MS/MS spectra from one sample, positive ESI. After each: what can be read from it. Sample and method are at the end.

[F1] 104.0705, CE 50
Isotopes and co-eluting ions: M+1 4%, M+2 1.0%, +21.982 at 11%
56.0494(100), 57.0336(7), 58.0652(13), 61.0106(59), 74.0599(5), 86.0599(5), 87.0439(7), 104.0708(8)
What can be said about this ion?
Ion C4H10NO2+, likely [M+H]+ of C4H9NO2; structure open. Eluted at 1130 s.
Candidates for C4H9NO2 [M+H]+, with the chance of each: (3-aminooxetan-3-yl)methanol, NC1(CO)COC1 0.11; none of these 0.89
Peak formulas, by exact mass: 56.0494 C3H6N+ (loss of CH4O2); 57.0336 C3H5O+ (loss of CH5NO); 58.0652 C3H8N+ (loss of CH2O2); 74.0599 C3H8NO+ (loss of CH2O); 86.0599 C4H8NO+ (loss of H2O); 87.0439 C4H7O2+ (loss of NH3); 104.0708 C4H10NO2+ precursor

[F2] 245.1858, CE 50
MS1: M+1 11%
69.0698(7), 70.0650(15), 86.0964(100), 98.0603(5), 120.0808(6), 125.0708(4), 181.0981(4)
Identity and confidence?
[M+H]+ of C12H24N2O3; a weak lead is H-Leu-Ile-OH, CCC(C)C(NC(=O)C(N)CC(C)C)C(=O)O or something close to it. Likely class: Carboxylic acids and derivatives. Eluted at 1130 s.
Peak formulas, by exact mass: 69.0698 C5H9+; 70.0650 C4H8N+; 86.0964 C5H12N+; 98.0603 C5H8NO+; 120.0808 C8H10N+; 125.0708 C6H9N2O+

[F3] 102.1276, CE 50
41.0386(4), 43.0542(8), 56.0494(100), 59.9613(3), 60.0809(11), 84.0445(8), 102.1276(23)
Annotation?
Ion C6H16N+, likely [M+H]+ of C6H15N; structure open. The spectrum may be mixed. Eluted at 1130 s.

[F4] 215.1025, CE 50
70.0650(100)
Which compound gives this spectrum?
Ion C9H15N2O4+, likely [M+H]+ of C9H14N2O4; structure open. Likely class: Carboxylic acids and derivatives. The spectrum may be mixed. Eluted at 1130 s.
Peak formulas, by exact mass: 70.0650 C4H8N+

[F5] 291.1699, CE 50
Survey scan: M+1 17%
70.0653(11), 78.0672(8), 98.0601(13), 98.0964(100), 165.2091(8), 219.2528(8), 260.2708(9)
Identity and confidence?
[M+H]+ of C16H22N2O3; a weak lead is ethyl piperidinoacetylaminobenzoate, CCOC(=O)c1ccc(NC(=O)CN2CCCCC2)cc1 or something close to it. Likely class: Benzene and substituted derivatives. Eluted at 1130 s.
Candidates for C16H22N2O3 [M+H]+, with the chance of each: ethyl piperidinoacetylaminobenzoate, CCOC(=O)c1ccc(NC(=O)CN2CCCCC2)cc1 0.41; CN1CCCCC1C(=O)NC(Cc1ccccc1)C(=O)O 0.05; none of these 0.54
Peak formulas, by exact mass: 70.0653 C4H8N+; 98.0601 C5H8NO+; 98.0964 C6H12N+

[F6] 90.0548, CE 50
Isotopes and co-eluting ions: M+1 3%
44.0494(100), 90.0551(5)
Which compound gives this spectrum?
[M+H]+ of C3H7NO2; best candidate, uncertain: Alanine, CC(N)C(=O)O. Likely class: Carboxylic acids and derivatives. Eluted at 1131 s.
Candidates for C3H7NO2 [M+H]+, with the chance of each: Alanine, CC(N)C(=O)O 0.51; Sarcosine, CNCC(=O)O 0.13; none of these 0.36
Peak formulas, by exact mass: 44.0494 C2H6N+ (loss of CH2O2); 90.0551 C3H8NO2+ precursor

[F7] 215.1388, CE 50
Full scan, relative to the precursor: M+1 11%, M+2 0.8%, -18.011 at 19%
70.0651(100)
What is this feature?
[M+H]+ of C10H18N2O3; probably H-Pro-Val-OH, CC(C)C(NC(=O)C1CCCN1)C(=O)O or a near isomer. Likely class: Carboxylic acids and derivatives. Eluted at 1131 s.
Candidates for C10H18N2O3 [M+H]+, with the chance of each: H-Pro-Val-OH, CC(C)C(NC(=O)C1CCCN1)C(=O)O 0.78; none of these 0.22
Peak formulas, by exact mass: 70.0651 C4H8N+

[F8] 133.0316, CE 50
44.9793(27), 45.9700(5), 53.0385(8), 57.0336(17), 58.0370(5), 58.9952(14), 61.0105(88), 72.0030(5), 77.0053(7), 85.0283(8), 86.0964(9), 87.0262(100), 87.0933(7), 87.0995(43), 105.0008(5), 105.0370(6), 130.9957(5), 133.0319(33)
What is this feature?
Ion C5H9O2S+, likely [M+H]+ of C5H8O2S; structure open. The spectrum may be mixed. Eluted at 1131 s.
Candidates for C5H8O2S [M+H]+, with the chance of each: 3-methylsulfanyloxolan-2-one, CSC1CCOC1=O 0.19; none of these 0.81
Peak formulas, by exact mass: 44.9793 CHS+ (loss of C4H8O2); 53.0385 C4H5+ (loss of CH4O2S); 57.0336 C3H5O+ (loss of C2H4OS); 58.9952 C2H3S+ (loss of C3H6O2); 61.0105 C2H5S+ (loss of C3H4O2); 77.0053 C2H5OS+ (loss of C3H4O); 85.0283 C4H5O2+ (loss of CH4S); 87.0262 C4H7S+ (loss of CH2O2); 105.0008 C3H5O2S+ (loss of C2H4); 105.0370 C4H9OS+ (loss of CO); 133.0319 C5H9O2S+ precursor

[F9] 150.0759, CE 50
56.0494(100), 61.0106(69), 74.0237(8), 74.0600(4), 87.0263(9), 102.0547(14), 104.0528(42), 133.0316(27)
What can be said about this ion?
Ion C5H12NO4+, likely [M+H]+ of C5H11NO4; structure open. Much of the strong signal is not assigned to this ion. The spectrum may be mixed. Eluted at 1131 s.

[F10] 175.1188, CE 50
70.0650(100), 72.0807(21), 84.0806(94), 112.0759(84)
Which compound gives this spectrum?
[M+H]+ of C6H14N4O2, probably Arginine, NC(N)=NCCCC(N)C(=O)O. Likely class: Carboxylic acids and derivatives. The spectrum may be mixed. Eluted at 1131 s.
Candidates for C6H14N4O2 [M+H]+, with the chance of each: Arginine, NC(N)=NCCCC(N)C(=O)O 0.74; none of these 0.26
Peak formulas, by exact mass: 70.0650 C4H8N+; 72.0807 C4H10N+; 84.0806 C5H10N+ (loss of CH5N3O2)

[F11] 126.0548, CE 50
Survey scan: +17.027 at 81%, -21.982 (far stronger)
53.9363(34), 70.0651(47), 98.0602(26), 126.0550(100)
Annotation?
Ion C6H8NO2+, likely [M+H]+ of C6H7NO2; structure open. Eluted at 1131 s.
Peak formulas, by exact mass: 70.0651 C4H8N+ (loss of C2O2); 98.0602 C5H8NO+ (loss of CO); 126.0550 C6H8NO2+ precursor

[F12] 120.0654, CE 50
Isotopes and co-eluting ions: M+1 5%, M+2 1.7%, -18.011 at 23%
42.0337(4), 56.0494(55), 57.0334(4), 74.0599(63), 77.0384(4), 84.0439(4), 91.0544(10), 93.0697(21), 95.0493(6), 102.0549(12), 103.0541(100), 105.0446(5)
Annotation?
Ion formula C4H10NO3+; adduct and structure open. Likely class: Carboxylic acids and derivatives. Eluted at 1132 s.
Peak formulas, by exact mass: 56.0494 C3H6N+ (loss of CH2O2 + H2O); 57.0334 C3H5O+ (loss of CH5NO2); 74.0599 C3H8NO+ (loss of CH2O2); 84.0439 C4H6NO+ (loss of 2 H2O); 102.0549 C4H8NO2+ (loss of H2O)

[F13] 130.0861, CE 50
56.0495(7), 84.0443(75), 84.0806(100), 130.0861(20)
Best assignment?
[M+H]+ of C6H11NO2; best candidate, uncertain: Pipecolic acid, O=C(O)C1CCCCN1. Likely class: Carboxylic acids and derivatives. The spectrum may be mixed. Eluted at 1132 s.
Candidates for C6H11NO2 [M+H]+, with the chance of each: Pipecolic acid, O=C(O)C1CCCCN1 0.70; none of these 0.30
Peak formulas, by exact mass: 56.0495 C3H6N+ (loss of C3H6O2); 84.0443 C4H6NO+ (loss of C2H6O); 84.0806 C5H10N+ (loss of CH2O2); 130.0861 C6H12NO2+ precursor

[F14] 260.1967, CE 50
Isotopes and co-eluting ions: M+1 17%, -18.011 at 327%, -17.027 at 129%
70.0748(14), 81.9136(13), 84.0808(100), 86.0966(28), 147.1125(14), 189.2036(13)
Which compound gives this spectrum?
Ion formula probably C12H26N3O3+. Likely class: Carboxylic acids and derivatives. Eluted at 1132 s.
Peak formulas, by exact mass: 84.0808 C5H10N+; 86.0966 C5H12N+; 147.1125 C6H15N2O2+

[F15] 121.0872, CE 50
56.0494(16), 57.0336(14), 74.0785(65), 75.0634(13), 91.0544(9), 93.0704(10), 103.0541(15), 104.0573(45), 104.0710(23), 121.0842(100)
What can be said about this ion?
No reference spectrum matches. No confident formula. Fragments with one fitting formula: 91.0544 C7H7+, 56.0494 C3H6N+. The spectrum may be mixed. Eluted at 1132 s.

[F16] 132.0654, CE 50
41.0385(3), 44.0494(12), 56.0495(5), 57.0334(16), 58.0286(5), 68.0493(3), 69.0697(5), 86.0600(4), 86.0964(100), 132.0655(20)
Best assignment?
Ion formula C5H10NO3+; adduct and structure open. Much of the strong signal is not assigned to this ion. The spectrum may be mixed. Eluted at 1133 s.

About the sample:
Source: Escherichia coli
MS platform: Thermo Orbitrap Exploris 240
Run details: strain: clinical isolate; time: 2 h; material: culture supernatant; dose: 4x MIC
Dataset: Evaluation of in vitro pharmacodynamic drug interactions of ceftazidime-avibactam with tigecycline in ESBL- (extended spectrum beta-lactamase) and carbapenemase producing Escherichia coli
